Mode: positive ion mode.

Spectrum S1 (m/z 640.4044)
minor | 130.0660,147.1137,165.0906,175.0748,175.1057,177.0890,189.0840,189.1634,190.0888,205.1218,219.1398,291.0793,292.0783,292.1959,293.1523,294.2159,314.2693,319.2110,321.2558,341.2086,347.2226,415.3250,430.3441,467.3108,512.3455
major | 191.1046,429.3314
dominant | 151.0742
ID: Best ion formula, uncertain: C34H58NO10+. This ion alone may not settle the call. Observed at 434 s.

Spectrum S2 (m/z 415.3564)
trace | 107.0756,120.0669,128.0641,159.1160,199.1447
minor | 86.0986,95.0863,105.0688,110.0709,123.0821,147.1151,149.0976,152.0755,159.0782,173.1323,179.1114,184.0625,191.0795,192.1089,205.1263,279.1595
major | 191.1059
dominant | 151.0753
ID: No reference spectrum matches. Formula candidates: C28H47O2+ 0.59. Assuming C28H47O2+: fragments: 191.1059 C12H15O2+, 173.1323 C13H17+, 151.0753 C9H11O2+, 95.0863 C7H11+. Observed at 438 s.

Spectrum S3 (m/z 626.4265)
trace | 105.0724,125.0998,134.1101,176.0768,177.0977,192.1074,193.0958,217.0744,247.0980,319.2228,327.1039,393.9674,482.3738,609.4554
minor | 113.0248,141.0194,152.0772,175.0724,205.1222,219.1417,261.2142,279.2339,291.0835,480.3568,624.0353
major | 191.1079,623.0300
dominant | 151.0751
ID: Best ion formula, uncertain: C34H60NO9+. This scan alone may not settle the call. (p = 0.74). Observed at 439 s.

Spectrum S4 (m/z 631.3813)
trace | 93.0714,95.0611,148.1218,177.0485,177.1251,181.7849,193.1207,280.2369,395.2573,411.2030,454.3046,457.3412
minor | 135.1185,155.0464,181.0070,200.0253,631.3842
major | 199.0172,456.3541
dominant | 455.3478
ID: Assigned ions: 455.3478 C28H48NaO3+, 155.0464 C9H8NaO+. Likely formula C34H56O9 ([M+Na]+, ion C34H56NaO9+). (p = 0.81). Observed at 441 s.

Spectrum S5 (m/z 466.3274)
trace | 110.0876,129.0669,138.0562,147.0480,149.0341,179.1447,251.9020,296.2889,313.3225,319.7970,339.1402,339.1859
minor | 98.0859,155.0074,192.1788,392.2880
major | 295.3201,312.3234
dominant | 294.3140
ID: Composition C23H49NO6P+; not identified further. This scan alone may not settle the call. Observed at 443 s.

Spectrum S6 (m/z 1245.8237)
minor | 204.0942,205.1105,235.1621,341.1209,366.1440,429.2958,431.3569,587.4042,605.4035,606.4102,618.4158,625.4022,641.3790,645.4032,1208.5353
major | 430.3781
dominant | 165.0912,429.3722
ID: Best ion formula, uncertain: C70H117O18+. This ion alone may not settle the call. (p = 0.74). Observed at 452 s.

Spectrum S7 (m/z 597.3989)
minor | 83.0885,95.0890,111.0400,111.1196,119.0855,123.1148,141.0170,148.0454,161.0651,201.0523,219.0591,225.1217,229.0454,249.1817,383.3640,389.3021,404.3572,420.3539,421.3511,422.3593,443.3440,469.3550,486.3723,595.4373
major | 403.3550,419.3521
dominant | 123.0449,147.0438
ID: Best ion formula, uncertain: C33H57O9+. (p = 0.54). Observed at 464 s.

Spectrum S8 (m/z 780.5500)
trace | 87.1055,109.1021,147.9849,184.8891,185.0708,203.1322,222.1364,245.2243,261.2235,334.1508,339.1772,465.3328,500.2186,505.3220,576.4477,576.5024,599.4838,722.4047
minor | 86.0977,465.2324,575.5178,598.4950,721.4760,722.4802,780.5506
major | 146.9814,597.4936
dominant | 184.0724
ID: Main product ions: 721.4760 C39H71NaO8P+, 146.9814 C2H5NaO4P+. Best ion formula, uncertain: C42H80NNaO8P+. (p = 0.62). Observed at 474 s.

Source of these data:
Organism or sample type: Mus musculus
Mass spectrometer: maXis
Material: caecum
Background: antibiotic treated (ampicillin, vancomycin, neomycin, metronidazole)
Treatment: gavage of Taurocholic acid
Health: healthy
Extract: methanol-water (7:3)
Method: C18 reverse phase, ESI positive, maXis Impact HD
Title: Antibiotic Mice All Tissue
